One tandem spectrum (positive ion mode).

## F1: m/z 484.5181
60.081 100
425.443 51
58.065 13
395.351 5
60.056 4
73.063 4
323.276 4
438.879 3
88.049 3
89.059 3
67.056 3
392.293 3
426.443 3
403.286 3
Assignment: Losses from the precursor: C3H9N to 425.443. Ranked ion formulas (unconfirmed): C30H66N3O+ (63% of fragment height). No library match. Retention time: 998 s.

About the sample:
Organism: Mus musculus
Mass spectrometer: 6545 Q-TOF LC/MS
Preparation in this study: BALF extracted with chloroform-methanol-water (1:3:1); LC-MS/MS on Agilent 6545 Q-TOF, Poroshell 120 SB-C18 column (2.1x100 mm, 2.7 um), positive mode.
Sample metadata: health: ARDS model; treatment: LPS ARDS plus IL10 engineered EVs; extract: chloroform-methanol-water (1:3:1); material: bronchoalveolar lavage fluid; latitude and longitude as deposited: 40.00 N, 83.02 W
Project: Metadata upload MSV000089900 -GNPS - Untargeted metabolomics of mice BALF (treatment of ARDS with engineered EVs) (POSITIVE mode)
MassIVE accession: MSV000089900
